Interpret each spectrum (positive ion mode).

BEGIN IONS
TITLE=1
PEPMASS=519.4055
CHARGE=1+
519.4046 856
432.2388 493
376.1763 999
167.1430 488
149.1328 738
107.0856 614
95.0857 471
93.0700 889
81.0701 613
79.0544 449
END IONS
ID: Best ion formula, uncertain: C32H55O5+. Estimated probability 0.57. Elutes at 5.6 min.
Peak formulas, by exact mass: 519.4046 C32H55O5+ (precursor); 167.1430 C11H19O+; 149.1328 C11H17+; 107.0856 C8H11+; 95.0857 C7H11+; 93.0700 C7H9+; 81.0701 C6H9+; 79.0544 C6H7+

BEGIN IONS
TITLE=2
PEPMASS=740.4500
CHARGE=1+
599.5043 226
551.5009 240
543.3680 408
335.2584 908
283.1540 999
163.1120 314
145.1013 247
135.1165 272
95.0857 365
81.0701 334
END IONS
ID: Small ions: 163.1120 C11H15O+, 145.1013 C11H13+, 135.1165 C10H15+, 95.0857 C7H11+, 81.0701 C6H9+. Elutes at 5.4 min.

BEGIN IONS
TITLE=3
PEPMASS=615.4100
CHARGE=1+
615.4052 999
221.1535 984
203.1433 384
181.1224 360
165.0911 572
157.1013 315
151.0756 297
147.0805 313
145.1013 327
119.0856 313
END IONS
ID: Candidate ion formulas, none certain: C33H59O10+, score 0.74. Top candidate: [M+H]+ of C33H58O10. Assuming C33H59O10+: peaks explained: 221.1535 C14H21O2+, 203.1433 C14H19O+, 181.1224 C11H17O2+, 165.0911 C10H13O2+, 157.1013 C12H13+, 151.0756 C9H11O2+, 147.0805 C10H11O+, 145.1013 C11H13+, 119.0856 C9H11+. Elutes at 5.8 min.

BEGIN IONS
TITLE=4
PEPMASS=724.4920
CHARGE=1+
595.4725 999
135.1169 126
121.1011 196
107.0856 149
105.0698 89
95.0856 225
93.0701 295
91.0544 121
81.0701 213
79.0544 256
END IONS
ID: Likely CCC=CCC=CCC=CCCCCCCCC(=O)OCC(COP(=O)(O)OC)OC(=O)CCCCCCCC=CCC=CCC=CCC or a close isomer (C40H67O8P, [M+NH4]+). Estimated probability 0.81. Elutes at 5.3 min.
Chance of each structure for C40H67O8P [M+NH4]+: 0.81 CCC=CCC=CCC=CCCCCCCCC(=O)OCC(COP(=O)(O)OC)OC(=O)CCCCCCCC=CCC=CCC=CCC; 0.19 something else
Peak formulas, by exact mass: 135.1169 C10H15+; 121.1011 C9H13+; 107.0856 C8H11+; 105.0698 C8H9+; 95.0856 C7H11+; 93.0701 C7H9+; 91.0544 C7H7+; 81.0701 C6H9+; 79.0544 C6H7+

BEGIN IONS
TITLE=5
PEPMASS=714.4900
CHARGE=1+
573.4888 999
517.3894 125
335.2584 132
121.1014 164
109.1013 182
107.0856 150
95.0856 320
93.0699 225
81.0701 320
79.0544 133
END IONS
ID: Small ions: 121.1014 C9H13+, 109.1013 C8H13+, 107.0856 C8H11+, 95.0856 C7H11+, 93.0699 C7H9+, 81.0701 C6H9+, 79.0544 C6H7+. Candidate ion formulas, none certain: C37H68N3O10+, score 0.24. Elutes at 5.4 min.

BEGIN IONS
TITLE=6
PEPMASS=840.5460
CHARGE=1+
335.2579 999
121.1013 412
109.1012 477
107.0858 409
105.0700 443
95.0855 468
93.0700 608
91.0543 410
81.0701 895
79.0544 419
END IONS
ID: Small ions: 121.1013 C9H13+, 109.1012 C8H13+, 107.0858 C8H11+, 105.0700 C8H9+, 95.0855 C7H11+, 93.0700 C7H9+, 91.0543 C7H7+, 81.0701 C6H9+, 79.0544 C6H7+. Often a marker: 91.0543 (benzyl or tropylium); isomers are possible. Elutes at 5.6 min.

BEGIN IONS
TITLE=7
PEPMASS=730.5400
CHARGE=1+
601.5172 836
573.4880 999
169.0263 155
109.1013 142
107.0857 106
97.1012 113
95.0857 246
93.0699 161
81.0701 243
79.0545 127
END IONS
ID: Best ion formula, uncertain: C40H77NO8P+. Estimated probability 0.55. Elutes at 5.8 min.
Peak formulas, by exact mass: 601.5172 C39H69O4+; 573.4880 C37H65O4+; 169.0263 C4H10O5P+; 109.1013 C8H13+; 107.0857 C8H11+; 97.1012 C7H13+; 95.0857 C7H11+; 93.0699 C7H9+; 81.0701 C6H9+; 79.0545 C6H7+

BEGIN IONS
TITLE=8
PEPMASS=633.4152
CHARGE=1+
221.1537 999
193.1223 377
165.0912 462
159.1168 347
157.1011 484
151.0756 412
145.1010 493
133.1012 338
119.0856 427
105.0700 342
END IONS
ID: Best ion formula, uncertain: C40H57O6+. Estimated probability 0.64. Elutes at 5.7 min.
Peak formulas, by exact mass: 221.1537 C14H21O2+; 193.1223 C12H17O2+; 165.0912 C10H13O2+; 159.1168 C12H15+; 157.1011 C12H13+; 151.0756 C9H11O2+; 145.1010 C11H13+; 133.1012 C10H13+; 119.0856 C9H11+; 105.0700 C8H9+

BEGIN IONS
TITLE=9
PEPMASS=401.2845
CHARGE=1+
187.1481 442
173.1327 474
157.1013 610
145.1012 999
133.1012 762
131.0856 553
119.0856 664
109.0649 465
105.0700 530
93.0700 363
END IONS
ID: Candidate ion formulas, none certain: C29H37O+, score 0.87. Assuming C29H37O+: fragments: 187.1481 C14H19+, 173.1327 C13H17+, 157.1013 C12H13+, 145.1012 C11H13+, 133.1012 C10H13+, 131.0856 C10H11+, 119.0856 C9H11+, 109.0649 C7H9O+, 105.0700 C8H9+, 93.0700 C7H9+. Elutes at 5.5 min.

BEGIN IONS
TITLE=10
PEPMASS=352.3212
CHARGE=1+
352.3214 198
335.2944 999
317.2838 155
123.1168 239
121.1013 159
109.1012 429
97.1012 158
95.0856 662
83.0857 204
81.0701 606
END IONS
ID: Tentatively the lipid FA 22:3 (C22H38O2, [M+NH4]+). Estimated probability 0.55. Elutes at 5.6 min.
Peak formulas, by exact mass: 352.3214 C22H42NO2+ (precursor); 335.2944 C22H39O2+ (loss of NH3); 317.2838 C22H37O+ (loss of H2O + NH3); 123.1168 C9H15+; 121.1013 C9H13+; 109.1012 C8H13+; 97.1012 C7H13+; 95.0856 C7H11+; 83.0857 C6H11+; 81.0701 C6H9+

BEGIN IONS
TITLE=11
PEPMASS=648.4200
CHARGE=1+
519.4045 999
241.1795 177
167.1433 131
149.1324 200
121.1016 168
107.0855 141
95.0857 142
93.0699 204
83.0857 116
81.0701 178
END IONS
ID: Small ions: 167.1433 C11H19O+, 149.1324 C11H17+, 121.1016 C9H13+, 107.0855 C8H11+, 95.0857 C7H11+, 93.0699 C7H9+, 83.0857 C6H11+, 81.0701 C6H9+. Elutes at 5.6 min.

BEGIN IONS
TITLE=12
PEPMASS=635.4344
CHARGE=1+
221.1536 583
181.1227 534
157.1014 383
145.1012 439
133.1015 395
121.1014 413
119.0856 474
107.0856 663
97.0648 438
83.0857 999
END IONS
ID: Small ions: 157.1014 C12H13+, 145.1012 C11H13+, 133.1015 C10H13+, 121.1014 C9H13+, 119.0856 C9H11+, 107.0856 C8H11+, 97.0648 C6H9O+, 83.0857 C6H11+. Elutes at 5.3 min.

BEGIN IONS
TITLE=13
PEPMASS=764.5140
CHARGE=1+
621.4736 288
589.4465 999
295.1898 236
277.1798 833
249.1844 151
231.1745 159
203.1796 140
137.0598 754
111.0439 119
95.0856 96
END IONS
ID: Small ions: 95.0856 C7H11+. Elutes at 5.8 min.

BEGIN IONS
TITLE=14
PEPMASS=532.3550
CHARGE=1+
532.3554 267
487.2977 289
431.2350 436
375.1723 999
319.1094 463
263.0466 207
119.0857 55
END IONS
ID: Neutral losses: C2H7N to 487.2977. Candidate ion formulas, none certain: C31H51NO4P+, score 0.70. Top candidate: [M+H]+ of C31H50NO4P. Assuming C31H51NO4P+: fragments: 487.2977 C29H44O4P+, 431.2350 C25H36O4P+, 375.1723 C21H28O4P+, 319.1094 C17H20O4P+, 263.0466 C13H12O4P+, 119.0857 C9H11+. Elutes at 5.6 min.

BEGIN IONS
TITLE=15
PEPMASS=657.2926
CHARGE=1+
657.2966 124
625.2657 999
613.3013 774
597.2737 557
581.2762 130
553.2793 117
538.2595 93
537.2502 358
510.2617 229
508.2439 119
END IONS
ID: C36H41N4O8+; most likely C36H40N4O8 as [M+H]+. No structure assigned. Likely class: Tetrapyrroles and derivatives. This scan alone may not settle the call. Estimated probability 0.84. Elutes at 5.8 min.
Peak formulas, by exact mass: 657.2966 C36H41N4O8+ (precursor); 625.2657 C35H37N4O7+ (loss of CH4O); 613.3013 C35H41N4O6+ (loss of CO2); 597.2737 C34H37N4O6+ (loss of C2H4O2); 581.2762 C34H37N4O5+ (loss of C2H4O3); 538.2595 C34H36NO5+; 508.2439 C28H34N3O6+

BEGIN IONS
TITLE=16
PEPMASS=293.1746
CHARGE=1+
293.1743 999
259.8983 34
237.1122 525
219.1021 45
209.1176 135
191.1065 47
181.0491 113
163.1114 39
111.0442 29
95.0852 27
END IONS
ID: C17H25O4+; most likely C17H24O4 as [M+H]+. No structure assigned. Estimated probability 0.81. Elutes at 5.3 min.
Peak formulas, by exact mass: 293.1743 C17H25O4+ (precursor); 237.1122 C13H17O4+ (loss of C4H8); 219.1021 C13H15O3+ (loss of C4H10O); 209.1176 C12H17O3+ (loss of C5H8O); 191.1065 C12H15O2+; 181.0491 C9H9O4+; 163.1114 C11H15O+; 111.0442 C6H7O2+; 95.0852 C7H11+

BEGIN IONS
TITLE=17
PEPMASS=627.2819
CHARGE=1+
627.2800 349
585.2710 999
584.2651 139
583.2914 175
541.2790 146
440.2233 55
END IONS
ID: C35H39N4O7+; most likely C35H38N4O7 as [M+H]+. No structure assigned. Likely class: Tetrapyrroles and derivatives. This scan alone may not settle the call. Estimated probability 0.84. Elutes at 5.7 min.
Chance of each structure for C35H38N4O7 [M+H]+: 0.31 CCC1c2cc3[nH]c4c(c3C)C(=O)C(O)(C(=O)OC)c4c3nc(cc4[nH]c(cc(n2)C1C)c(C(C)=O)c4C)C(C)C3CCC(=O)O; 0.69 something else
Peak formulas, by exact mass: 627.2800 C35H39N4O7+ (precursor); 585.2710 C33H37N4O6+ (loss of C2H2O); 583.2914 C34H39N4O5+ (loss of CO2); 440.2233 C29H30NO3+

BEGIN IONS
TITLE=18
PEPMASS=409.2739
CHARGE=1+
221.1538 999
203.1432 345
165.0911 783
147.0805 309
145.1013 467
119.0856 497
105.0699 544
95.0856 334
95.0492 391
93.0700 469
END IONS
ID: C27H37O3+; most likely C27H36O3 as [M+H]+. No structure assigned. Likely class: Prenol lipids. Estimated probability 0.82. Elutes at 5.4 min.
Chance of each structure for C27H36O3 [M+H]+: 0.23 Apo-10'-violaxanthal, CC(C=CC=O)=CC=CC=C(C)C=CC=C(C)C=CC12OC1(C)CC(O)CC2(C)C; 0.05 CC(C=CC=O)=CC=CC=C(C)C=CC=C(C)C1C=C2C(C)(C)CC(O)CC2(C)O1 (in silico); 0.03 CC(=O)CCCC(C)(C)C(=O)C=CC(C)=CC=CC(C)=CC=CC=C(C)C=CC=O; 0.69 something else
Peak formulas, by exact mass: 221.1538 C14H21O2+; 203.1432 C14H19O+; 165.0911 C10H13O2+; 147.0805 C10H11O+; 145.1013 C11H13+; 119.0856 C9H11+; 105.0699 C8H9+; 95.0856 C7H11+; 95.0492 C6H7O+; 93.0700 C7H9+

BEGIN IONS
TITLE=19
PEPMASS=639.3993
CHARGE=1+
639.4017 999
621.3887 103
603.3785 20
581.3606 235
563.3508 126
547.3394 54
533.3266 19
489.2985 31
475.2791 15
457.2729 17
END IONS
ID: Best ion formula, uncertain: C40H56NaO5+. Another ion of the same compound would help confirm this. Estimated probability 0.64. Elutes at 5.4 min.
Peak formulas, by exact mass: 639.4017 C40H56NaO5+ (precursor); 547.3394 C33H48NaO5+ (loss of C7H8)

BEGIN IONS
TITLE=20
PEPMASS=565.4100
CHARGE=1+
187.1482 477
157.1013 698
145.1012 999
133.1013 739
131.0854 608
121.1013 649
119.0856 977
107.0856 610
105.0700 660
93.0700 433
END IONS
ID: Best ion formula, uncertain: C33H57O7+. Estimated probability 0.74. Elutes at 5.6 min.
Peak formulas, by exact mass: 187.1482 C14H19+; 157.1013 C12H13+; 145.1012 C11H13+; 133.1013 C10H13+; 131.0854 C10H11+; 121.1013 C9H13+; 119.0856 C9H11+; 107.0856 C8H11+; 105.0700 C8H9+; 93.0700 C7H9+

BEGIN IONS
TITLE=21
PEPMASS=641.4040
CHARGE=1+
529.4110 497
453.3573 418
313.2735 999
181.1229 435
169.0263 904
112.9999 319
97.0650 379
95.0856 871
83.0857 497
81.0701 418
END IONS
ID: Small ions: 97.0650 C6H9O+, 95.0856 C7H11+, 83.0857 C6H11+, 81.0701 C6H9+. Candidate ion formulas, none certain: C36H58NaO8+, score 0.15. Elutes at 5.5 min.

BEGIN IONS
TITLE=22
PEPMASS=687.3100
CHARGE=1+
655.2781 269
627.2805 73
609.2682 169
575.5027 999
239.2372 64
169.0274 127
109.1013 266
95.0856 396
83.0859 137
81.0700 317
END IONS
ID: Small ions: 109.1013 C8H13+, 95.0856 C7H11+, 83.0859 C6H11+, 81.0700 C6H9+. Elutes at 5.3 min.

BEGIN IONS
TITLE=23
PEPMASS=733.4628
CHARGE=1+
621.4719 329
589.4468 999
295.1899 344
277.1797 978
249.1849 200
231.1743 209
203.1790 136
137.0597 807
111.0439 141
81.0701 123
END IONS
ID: Small ions: 111.0439 C6H7O2+, 81.0701 C6H9+. Candidate ion formulas, none certain: C40H65N2O10+, score 0.22. Elutes at 5.8 min.

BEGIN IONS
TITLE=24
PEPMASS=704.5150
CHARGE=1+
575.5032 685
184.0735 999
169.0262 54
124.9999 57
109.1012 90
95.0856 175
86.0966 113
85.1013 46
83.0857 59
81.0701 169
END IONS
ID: Best ion formula, uncertain: C38H73NO8P+. What was isolated is the M+2 isotope of that ion. Estimated probability 0.64. Elutes at 5.4 min.

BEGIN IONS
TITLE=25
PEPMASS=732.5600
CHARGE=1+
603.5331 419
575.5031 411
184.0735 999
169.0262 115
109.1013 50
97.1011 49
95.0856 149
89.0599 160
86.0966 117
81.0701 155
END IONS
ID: Small ions: 109.1013 C8H13+, 95.0856 C7H11+, 89.0599 C4H9O2+, 86.0966 C5H12N+, 81.0701 C6H9+. Often a marker: 89.0599 (polyethylene glycol unit); isomers are possible. Elutes at 5.4 min.

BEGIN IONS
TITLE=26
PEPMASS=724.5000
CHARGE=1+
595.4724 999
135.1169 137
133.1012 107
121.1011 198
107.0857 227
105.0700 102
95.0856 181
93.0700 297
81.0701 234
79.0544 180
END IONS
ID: Candidate ion formulas, none certain: C40H70NO10+, score 0.82. Assuming C40H70NO10+: main product ions: 595.4724 C39H63O4+, 135.1169 C10H15+, 133.1012 C10H13+, 121.1011 C9H13+, 107.0857 C8H11+, 105.0700 C8H9+, 95.0856 C7H11+, 93.0700 C7H9+, 81.0701 C6H9+, 79.0544 C6H7+. Elutes at 5.4 min.

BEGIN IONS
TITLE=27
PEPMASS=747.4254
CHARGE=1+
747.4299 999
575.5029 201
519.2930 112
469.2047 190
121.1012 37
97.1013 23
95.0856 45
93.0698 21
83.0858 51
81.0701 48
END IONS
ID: Small ions: 121.1012 C9H13+, 97.1013 C7H13+, 95.0856 C7H11+, 93.0698 C7H9+, 83.0858 C6H11+, 81.0701 C6H9+. Elutes at 5.3 min.

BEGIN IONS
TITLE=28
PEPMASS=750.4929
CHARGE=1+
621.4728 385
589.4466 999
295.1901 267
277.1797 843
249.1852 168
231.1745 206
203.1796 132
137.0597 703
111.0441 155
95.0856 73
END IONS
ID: Small ions: 111.0441 C6H7O2+, 95.0856 C7H11+. Candidate ion formulas, none certain: C38H73NO11P+, score 0.37; C45H68NO8+, score 0.09. Elutes at 5.7 min.

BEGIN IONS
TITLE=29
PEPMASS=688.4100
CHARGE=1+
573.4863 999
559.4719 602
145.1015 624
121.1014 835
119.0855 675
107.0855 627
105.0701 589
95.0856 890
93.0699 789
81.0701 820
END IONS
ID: Small ions: 145.1015 C11H13+, 121.1014 C9H13+, 119.0855 C9H11+, 107.0855 C8H11+, 105.0701 C8H9+, 95.0856 C7H11+, 93.0699 C7H9+, 81.0701 C6H9+. Elutes at 5.6 min.

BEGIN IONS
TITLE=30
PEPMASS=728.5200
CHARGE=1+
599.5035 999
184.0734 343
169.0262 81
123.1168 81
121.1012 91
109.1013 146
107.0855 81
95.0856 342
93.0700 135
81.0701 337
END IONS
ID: Best ion formula, uncertain: C40H75NO8P+. Likely class: Glycerophospholipids. Estimated probability 0.85. Elutes at 5.4 min.
Peak formulas, by exact mass: 599.5035 C39H67O4+; 184.0734 C5H15NO4P+; 169.0262 C4H10O5P+; 123.1168 C9H15+; 121.1012 C9H13+; 109.1013 C8H13+; 107.0855 C8H11+; 95.0856 C7H11+; 93.0700 C7H9+; 81.0701 C6H9+

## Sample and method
Sample origin: Cucumis melo
Mass spectrometer: q-exactive
Sample: material: leaf; time: 45 days plant; treatment: untreated seeds (control)
Title: Bacterized plants 2 - control and 3610
MassIVE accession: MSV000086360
